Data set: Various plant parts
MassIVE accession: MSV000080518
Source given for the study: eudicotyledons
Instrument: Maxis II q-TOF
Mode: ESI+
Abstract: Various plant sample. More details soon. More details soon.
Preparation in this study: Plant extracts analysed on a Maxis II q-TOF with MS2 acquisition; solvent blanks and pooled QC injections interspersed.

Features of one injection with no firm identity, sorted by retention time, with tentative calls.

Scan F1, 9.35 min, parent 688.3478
105.0337 -> I=146 C7H5O+
185.0973 -> I=26
197.1317 -> I=70 C15H17+
211.1472 -> I=66 C16H19+
223.1473 -> I=29
225.1279 -> I=32
239.1802 -> I=102 C18H23+
253.1963 -> I=86
263.1775 -> I=42 C20H23+
271.2050 -> I=27
281.1896 -> I=999 C20H25O+
282.1921 -> I=123
299.1992 -> I=269 C20H27O2+
300.2049 -> I=22
341.2104 -> I=57 C22H29O3+
359.2208 -> I=50
403.2227 -> I=35
523.2668 -> I=47 C32H35N4O3+
-> Best ion formula, uncertain: C41H46N5O5+. (p = 0.56)

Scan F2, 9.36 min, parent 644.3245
105.0337 -> I=468 C7H5O+
145.1013 -> I=137 C11H13+
163.1120 -> I=141 C11H15O+
173.0964 -> I=210 C12H13O+
191.1070 -> I=160 C12H15O2+
201.0911 -> I=88 C13H13O2+
205.1212 -> I=158 C13H17O2+
227.1427 -> I=120 C16H19O+
241.1953 -> I=138 C18H25+
269.1898 -> I=679 C19H25O+
285.1478 -> I=236 C18H21O3+
287.2004 -> I=180 C19H27O2+
297.1850 -> I=999 C20H25O2+
298.1871 -> I=111
313.1436 -> I=104 C19H21O4+
315.1945 -> I=394 C20H27O3+
327.1596 -> I=132 C20H23O4+
329.2090 -> I=113 C21H29O3+
355.1545 -> I=314 C21H23O5+
391.2254 -> I=128 C26H31O3+
479.2436 -> I=707
480.2456 -> I=104
-> Best ion formula, uncertain: C38H46NO8+. (p = 0.80)

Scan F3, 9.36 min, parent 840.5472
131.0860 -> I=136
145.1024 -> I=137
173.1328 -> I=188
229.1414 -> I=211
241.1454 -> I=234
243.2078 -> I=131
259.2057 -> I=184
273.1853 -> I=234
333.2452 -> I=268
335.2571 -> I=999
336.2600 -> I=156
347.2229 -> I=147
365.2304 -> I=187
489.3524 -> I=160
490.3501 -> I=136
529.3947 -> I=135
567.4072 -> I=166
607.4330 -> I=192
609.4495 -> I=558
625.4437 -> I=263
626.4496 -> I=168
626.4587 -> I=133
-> Low-mass fragments fit 173.1328 C13H17+, 131.0860 C10H11+. No confident formula. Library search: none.

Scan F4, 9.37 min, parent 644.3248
105.0340 -> I=348 C7H5O+
145.1013 -> I=92 C11H13+
163.1124 -> I=122
173.0961 -> I=181 C12H13O+
191.1065 -> I=142 C12H15O2+
201.0914 -> I=95 C13H13O2+
205.1221 -> I=142 C13H17O2+
227.1431 -> I=108 C16H19O+
241.1949 -> I=114 C18H25+
269.1900 -> I=693 C19H25O+
285.1479 -> I=219 C18H21O3+
287.1992 -> I=154 C19H27O2+
297.1848 -> I=999 C20H25O2+
298.1878 -> I=130
313.1411 -> I=101 C19H21O4+
315.1945 -> I=365 C20H27O3+
327.1605 -> I=114 C23H21NO+•
329.2112 -> I=123 C21H29O3+
355.1537 -> I=344 C21H23O5+
391.2263 -> I=124 C26H31O3+
479.2432 -> I=678 C29H35O6+
480.2441 -> I=106
-> C38H46NO8+; most likely C38H42O8 as [M+NH4]+. No structure assigned. (p = 0.80)

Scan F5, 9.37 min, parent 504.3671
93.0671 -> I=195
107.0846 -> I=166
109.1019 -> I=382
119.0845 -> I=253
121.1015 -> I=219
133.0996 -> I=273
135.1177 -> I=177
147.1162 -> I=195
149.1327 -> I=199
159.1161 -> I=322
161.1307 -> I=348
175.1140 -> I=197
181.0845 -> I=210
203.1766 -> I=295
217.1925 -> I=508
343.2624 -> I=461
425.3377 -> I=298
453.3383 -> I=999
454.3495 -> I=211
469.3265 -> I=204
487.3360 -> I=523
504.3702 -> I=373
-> Composition C30H50NO5+; not identified further. A better scan would help confirm this.

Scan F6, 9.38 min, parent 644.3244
105.0331 -> I=399 C7H5O+
123.0799 -> I=100 C8H11O+
145.1004 -> I=128 C11H13+
163.1113 -> I=128 C11H15O+
173.0959 -> I=216 C12H13O+
191.1062 -> I=164 C12H15O2+
205.1218 -> I=126 C13H17O2+
227.1422 -> I=97 C16H19O+
241.1586 -> I=94 C17H21O+
241.1949 -> I=138 C18H25+
269.1896 -> I=645 C19H25O+
285.1470 -> I=219 C18H21O3+
287.1985 -> I=168 C19H27O2+
297.1844 -> I=999 C20H25O2+
298.1884 -> I=98
313.1415 -> I=101 C19H21O4+
315.1941 -> I=363 C20H27O3+
327.1586 -> I=108 C20H23O4+
329.2107 -> I=143 C21H29O3+
355.1539 -> I=298 C21H23O5+
391.2246 -> I=99 C26H31O3+
479.2424 -> I=612 C29H35O6+
-> C38H46NO8+; most likely C38H42O8 as [M+NH4]+. No structure assigned. (p = 0.80)

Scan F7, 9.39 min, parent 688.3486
105.0332 -> I=143 C7H5O+
197.1321 -> I=58 C15H17+
209.1331 -> I=25
211.1468 -> I=55 C16H19+
223.1469 -> I=25
225.1278 -> I=41 C16H17O+
239.1778 -> I=107 C18H23+
253.1933 -> I=90 C19H25+
263.1794 -> I=37
271.2047 -> I=31
281.1894 -> I=999 C20H25O+
282.1922 -> I=140
299.1994 -> I=290 C20H27O2+
300.2030 -> I=38
341.2099 -> I=65 C22H29O3+
359.2211 -> I=48
403.2260 -> I=41 C27H31O3+
463.2447 -> I=20
523.2673 -> I=53 C32H35N4O3+
-> Best ion formula, uncertain: C41H46N5O5+. (p = 0.56)

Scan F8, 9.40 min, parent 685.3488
83.0518 -> I=134
105.0367 -> I=472
157.1042 -> I=264
177.0550 -> I=129 C10H9O3+
184.0992 -> I=158 C12H12N2+•
197.1277 -> I=155 C10H17N2O2+
209.1265 -> I=134 C11H17N2O2+
211.1435 -> I=164 C11H19N2O2+
212.1476 -> I=143
227.1024 -> I=121 C10H15N2O4+
227.1288 -> I=150 C15H17NO+•
229.1447 -> I=504 C15H19NO+•
261.2203 -> I=314 C18H29O+
263.1697 -> I=223
271.2100 -> I=153
275.1774 -> I=120 C21H23+
281.1890 -> I=999 C20H25O+
283.2035 -> I=322 C20H27O+
284.1956 -> I=363
327.1695 -> I=149 C19H23N2O3+
335.2550 -> I=559
489.3634 -> I=509
-> Best ion formula, uncertain: C40H49N2O8+. Another ion of the same compound would help confirm this. (p = 0.74)

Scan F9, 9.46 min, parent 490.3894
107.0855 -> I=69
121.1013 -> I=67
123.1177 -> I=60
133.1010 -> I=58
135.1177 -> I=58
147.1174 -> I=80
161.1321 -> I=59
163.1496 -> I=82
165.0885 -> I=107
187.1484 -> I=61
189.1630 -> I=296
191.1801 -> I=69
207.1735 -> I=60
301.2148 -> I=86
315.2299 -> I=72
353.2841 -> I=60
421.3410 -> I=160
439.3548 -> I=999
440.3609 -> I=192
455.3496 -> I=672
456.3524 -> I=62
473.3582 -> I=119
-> C30H52NO4+; most likely C30H48O4 as [M+NH4]+. No structure assigned.

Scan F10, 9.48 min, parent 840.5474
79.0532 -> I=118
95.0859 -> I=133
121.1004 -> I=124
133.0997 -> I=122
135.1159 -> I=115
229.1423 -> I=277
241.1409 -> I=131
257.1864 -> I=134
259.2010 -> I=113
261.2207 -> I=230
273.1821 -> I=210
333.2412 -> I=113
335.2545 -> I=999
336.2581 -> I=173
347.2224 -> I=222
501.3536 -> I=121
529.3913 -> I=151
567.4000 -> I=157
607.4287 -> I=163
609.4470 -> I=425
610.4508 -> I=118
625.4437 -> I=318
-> Low-mass fragments fit 135.1159 C10H15+, 95.0859 C7H11+, 79.0532 C6H7+. No confident formula. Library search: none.

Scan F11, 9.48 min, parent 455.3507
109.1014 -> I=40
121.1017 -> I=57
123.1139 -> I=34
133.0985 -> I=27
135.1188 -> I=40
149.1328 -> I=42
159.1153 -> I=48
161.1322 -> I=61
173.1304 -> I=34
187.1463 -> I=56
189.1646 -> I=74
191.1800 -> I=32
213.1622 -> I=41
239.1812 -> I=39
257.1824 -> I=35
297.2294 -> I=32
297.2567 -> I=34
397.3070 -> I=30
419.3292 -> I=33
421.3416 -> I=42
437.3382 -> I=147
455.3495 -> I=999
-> Composition C30H47O3+; not identified further.

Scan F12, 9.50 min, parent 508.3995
93.0707 -> I=439
95.0861 -> I=806 C7H11+
107.0853 -> I=858 C8H11+
109.1005 -> I=769 C8H13+
119.0856 -> I=551 C9H11+
121.1015 -> I=635
133.1017 -> I=503
135.1142 -> I=999
145.1026 -> I=402
147.1164 -> I=619 C11H15+
149.1317 -> I=809 C11H17+
159.1187 -> I=725
161.1309 -> I=563 C12H17+
163.1491 -> I=557
173.1344 -> I=554
175.1498 -> I=787
177.1643 -> I=737 C13H21+
187.1457 -> I=623
201.1648 -> I=534
203.1798 -> I=424 C15H23+
229.1940 -> I=510 C17H25+
473.3753 -> I=421
-> Composition C30H54NO5+; not identified further. (p = 0.99)

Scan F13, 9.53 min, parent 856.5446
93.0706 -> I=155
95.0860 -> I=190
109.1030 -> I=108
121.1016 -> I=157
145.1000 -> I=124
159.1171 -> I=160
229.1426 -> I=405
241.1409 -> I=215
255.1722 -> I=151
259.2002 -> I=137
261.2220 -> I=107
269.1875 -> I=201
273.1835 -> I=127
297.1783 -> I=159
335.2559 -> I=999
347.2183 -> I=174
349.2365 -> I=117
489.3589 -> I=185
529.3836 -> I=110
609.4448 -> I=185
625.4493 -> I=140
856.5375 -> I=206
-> Low-mass fragments fit 159.1171 C12H15+, 145.1000 C11H13+, 95.0860 C7H11+. No confident formula. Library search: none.

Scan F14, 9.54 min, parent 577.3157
83.0505 -> I=109
107.0491 -> I=811 C7H7O+
143.0862 -> I=72
149.0965 -> I=564 C10H13O+
173.0951 -> I=86 C12H13O+
175.0747 -> I=152 C11H11O2+
189.0910 -> I=72 C12H13O2+
195.1160 -> I=102 C15H15+
197.0959 -> I=74 C14H13O+
197.1312 -> I=78 C15H17+
201.0899 -> I=193 C13H13O2+
227.1046 -> I=194 C15H15O2+
237.1653 -> I=127
247.1476 -> I=190 C19H19+
265.1548 -> I=294
275.1413 -> I=260 C20H19O+
283.1680 -> I=222 C19H23O2+
293.1522 -> I=999 C20H21O2+
294.1616 -> I=119 C20H22O2+•
311.1628 -> I=782 C20H23O3+
477.2582 -> I=164
577.3128 -> I=431 C35H45O7+ (precursor)
-> [M+H-H2O]+ of C35H46O8; a weak lead is CC=C(C)C(=O)OCC1(C)C2CC(C)C34C=C(C)C(OC(=O)C=CC=CC=CCCC)C3(O)C(O)C(CO)=CC(C4=O)C21 or something close to it. Likely class: Prenol lipids. (p = 0.50)

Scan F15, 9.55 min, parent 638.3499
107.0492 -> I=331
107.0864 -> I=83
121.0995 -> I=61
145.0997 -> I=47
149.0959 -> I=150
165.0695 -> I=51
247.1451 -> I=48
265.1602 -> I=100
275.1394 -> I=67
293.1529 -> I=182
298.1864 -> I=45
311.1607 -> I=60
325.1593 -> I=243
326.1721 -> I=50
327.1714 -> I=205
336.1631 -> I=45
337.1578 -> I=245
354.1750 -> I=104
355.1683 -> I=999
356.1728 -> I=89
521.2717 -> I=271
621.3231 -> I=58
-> Low-mass fragments fit 149.0959 C10H13O+, 107.0492 C7H7O+. No confident formula. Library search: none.

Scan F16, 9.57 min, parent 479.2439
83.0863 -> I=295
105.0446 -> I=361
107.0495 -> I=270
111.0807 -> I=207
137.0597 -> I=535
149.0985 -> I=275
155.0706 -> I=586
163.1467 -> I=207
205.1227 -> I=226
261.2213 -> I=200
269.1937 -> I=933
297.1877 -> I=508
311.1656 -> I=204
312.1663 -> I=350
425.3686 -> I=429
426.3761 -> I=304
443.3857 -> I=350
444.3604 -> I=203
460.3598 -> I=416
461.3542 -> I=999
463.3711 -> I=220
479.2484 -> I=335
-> Low-mass fragments fit 155.0706 C8H11O3+, 111.0807 C7H11O+, 107.0495 C7H7O+, 105.0446 C6H5N2+, 83.0863 C6H11+. No confident formula. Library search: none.

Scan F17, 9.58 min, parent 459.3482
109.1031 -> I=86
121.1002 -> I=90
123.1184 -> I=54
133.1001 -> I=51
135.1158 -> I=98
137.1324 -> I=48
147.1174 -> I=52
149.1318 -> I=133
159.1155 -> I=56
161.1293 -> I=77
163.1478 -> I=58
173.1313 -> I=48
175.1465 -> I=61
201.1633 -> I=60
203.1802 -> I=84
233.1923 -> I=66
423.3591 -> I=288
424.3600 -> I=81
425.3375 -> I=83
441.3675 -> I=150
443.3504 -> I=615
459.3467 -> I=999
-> Best ion formula, uncertain: C29H47O4+. A better scan would help confirm this.

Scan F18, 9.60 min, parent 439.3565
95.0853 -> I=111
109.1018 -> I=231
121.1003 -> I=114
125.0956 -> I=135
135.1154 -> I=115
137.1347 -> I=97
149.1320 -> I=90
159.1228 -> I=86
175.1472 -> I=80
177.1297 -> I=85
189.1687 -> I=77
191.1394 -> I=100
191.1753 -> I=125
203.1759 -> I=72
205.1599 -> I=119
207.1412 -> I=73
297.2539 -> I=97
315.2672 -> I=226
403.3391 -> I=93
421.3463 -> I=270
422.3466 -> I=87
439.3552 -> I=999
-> Composition C30H47O2+; not identified further.

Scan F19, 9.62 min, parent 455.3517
107.0845 -> I=27 C8H11+
123.1167 -> I=27 C9H15+
133.0990 -> I=39
135.1183 -> I=25
149.1329 -> I=26 C11H17+
159.1174 -> I=38
161.1312 -> I=28 C12H17+
179.1413 -> I=24 C12H19O+
187.1455 -> I=54
189.1605 -> I=40
199.1479 -> I=26 C15H19+
203.1781 -> I=28 C15H23+
231.1749 -> I=46 C16H23O+
297.2600 -> I=32
315.2643 -> I=23
419.3373 -> I=48
420.3375 -> I=25
421.3422 -> I=26
437.3403 -> I=400 C30H45O2+ loss of H2O
438.3417 -> I=78
439.3503 -> I=32
455.3505 -> I=999 C30H47O3+ (precursor)
-> C30H47O3+; most likely C30H46O3 as [M+H]+. No structure assigned. (p = 0.77)

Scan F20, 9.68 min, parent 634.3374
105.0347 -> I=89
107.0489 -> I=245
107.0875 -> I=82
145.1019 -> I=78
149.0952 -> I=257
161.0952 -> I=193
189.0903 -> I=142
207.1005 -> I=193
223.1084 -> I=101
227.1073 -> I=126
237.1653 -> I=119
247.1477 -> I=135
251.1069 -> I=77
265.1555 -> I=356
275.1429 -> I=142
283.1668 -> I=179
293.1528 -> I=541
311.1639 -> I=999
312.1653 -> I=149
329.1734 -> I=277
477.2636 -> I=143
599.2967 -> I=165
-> Precursor loses H2O + NH3 to 599.2967. No confident formula. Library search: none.

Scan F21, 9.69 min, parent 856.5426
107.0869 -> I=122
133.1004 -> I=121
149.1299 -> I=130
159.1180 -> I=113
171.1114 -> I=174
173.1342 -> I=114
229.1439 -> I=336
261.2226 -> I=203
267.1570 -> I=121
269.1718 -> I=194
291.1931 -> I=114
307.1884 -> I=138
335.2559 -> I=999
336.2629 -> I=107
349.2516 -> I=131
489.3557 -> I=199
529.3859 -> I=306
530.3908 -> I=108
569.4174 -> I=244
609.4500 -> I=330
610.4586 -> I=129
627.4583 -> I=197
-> No confident formula. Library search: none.

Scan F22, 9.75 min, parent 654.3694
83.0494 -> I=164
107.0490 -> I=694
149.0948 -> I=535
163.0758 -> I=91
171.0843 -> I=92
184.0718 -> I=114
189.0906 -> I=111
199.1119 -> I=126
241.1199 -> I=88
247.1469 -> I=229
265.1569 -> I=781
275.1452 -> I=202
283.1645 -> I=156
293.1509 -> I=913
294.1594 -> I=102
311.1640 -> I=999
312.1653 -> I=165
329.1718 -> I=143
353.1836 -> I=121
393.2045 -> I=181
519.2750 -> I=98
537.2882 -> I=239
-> Low-mass fragments fit 83.0494 C5H7O+. No confident formula. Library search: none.
